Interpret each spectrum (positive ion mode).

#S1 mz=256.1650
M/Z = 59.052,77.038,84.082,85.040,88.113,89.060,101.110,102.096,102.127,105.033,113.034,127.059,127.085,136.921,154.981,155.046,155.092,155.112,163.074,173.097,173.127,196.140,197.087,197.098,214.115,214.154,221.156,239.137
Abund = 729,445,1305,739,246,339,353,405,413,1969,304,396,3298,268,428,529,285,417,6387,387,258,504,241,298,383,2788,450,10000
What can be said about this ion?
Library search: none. No formula scored well. Neutral losses: NH3 to 239.137, C2H2O to 214.154. Low-mass fragments fit 85.040 C3H5N2O+, 84.082 C5H10N+. Retention time: 1095 s.

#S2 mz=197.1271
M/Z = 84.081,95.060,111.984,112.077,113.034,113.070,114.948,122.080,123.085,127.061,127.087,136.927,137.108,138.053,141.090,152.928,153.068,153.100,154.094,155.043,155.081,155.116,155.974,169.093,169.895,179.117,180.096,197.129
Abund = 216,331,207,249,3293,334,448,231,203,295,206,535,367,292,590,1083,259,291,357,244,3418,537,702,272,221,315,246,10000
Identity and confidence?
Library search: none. No formula scored well. Neutral losses: C2H2O to 155.116, C3H6 to 155.081. Low-mass fragments fit 113.034 C4H5N2O2+, 84.081 C5H10N+. Retention time: 1101 s.

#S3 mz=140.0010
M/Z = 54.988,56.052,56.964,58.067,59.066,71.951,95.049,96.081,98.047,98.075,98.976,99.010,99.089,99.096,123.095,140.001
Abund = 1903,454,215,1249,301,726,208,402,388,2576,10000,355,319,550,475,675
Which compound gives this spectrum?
Reads as inorganic or metal-containing ion. Retention time: 1102 s.

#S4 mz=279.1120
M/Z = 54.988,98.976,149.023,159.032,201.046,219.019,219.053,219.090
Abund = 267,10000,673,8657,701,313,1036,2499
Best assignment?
Reads as metal adduct ion. Retention time: 1103 s.

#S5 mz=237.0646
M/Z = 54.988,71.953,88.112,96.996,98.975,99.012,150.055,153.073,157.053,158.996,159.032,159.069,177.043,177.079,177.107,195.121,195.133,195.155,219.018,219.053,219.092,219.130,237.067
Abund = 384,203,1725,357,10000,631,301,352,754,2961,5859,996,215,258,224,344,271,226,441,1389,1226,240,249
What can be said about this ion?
Reads as metal adduct ion. Retention time: 1107 s.

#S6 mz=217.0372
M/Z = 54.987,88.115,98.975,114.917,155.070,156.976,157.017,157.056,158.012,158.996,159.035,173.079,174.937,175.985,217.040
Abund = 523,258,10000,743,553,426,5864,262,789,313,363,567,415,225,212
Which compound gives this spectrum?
Reads as calcium adduct ion (CaC5H14O5Na+). Retention time: 1114 s.

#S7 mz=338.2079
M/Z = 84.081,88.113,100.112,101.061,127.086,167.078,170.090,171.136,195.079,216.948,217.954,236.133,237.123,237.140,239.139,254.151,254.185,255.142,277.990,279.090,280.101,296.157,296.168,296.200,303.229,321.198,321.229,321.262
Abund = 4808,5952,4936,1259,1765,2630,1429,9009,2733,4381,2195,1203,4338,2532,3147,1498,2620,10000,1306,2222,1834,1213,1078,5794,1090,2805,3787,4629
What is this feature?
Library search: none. No formula scored well. Low-mass fragments fit 101.061 C5H9O2+, 100.112 C6H14N+, 88.113 C5H14N+, 84.081 C5H10N+. Retention time: 1168 s.

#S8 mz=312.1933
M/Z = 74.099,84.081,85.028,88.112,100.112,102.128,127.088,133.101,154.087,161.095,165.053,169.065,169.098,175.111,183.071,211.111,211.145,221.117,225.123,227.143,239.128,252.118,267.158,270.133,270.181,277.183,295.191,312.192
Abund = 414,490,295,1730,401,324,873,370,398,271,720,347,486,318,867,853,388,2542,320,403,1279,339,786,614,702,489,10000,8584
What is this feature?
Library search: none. Candidate ion formulas, none certain: C15H26N3O4+ (score 0.26, explains 84%). Low-mass fragments fit 88.112 C5H14N+. Retention time: 1185 s.

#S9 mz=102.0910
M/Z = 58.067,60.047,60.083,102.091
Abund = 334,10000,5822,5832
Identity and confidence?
Ion formula probably C5H12NO+. Retention time: 1198 s.

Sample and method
Organism: Rattus norvegicus
Strain: low responder to training (LRT)
Method: RP LC-QTOF
Time: 106 week of age
Treatment: 8 weeks exercise training
Sex: Female
Material: plasma
Study: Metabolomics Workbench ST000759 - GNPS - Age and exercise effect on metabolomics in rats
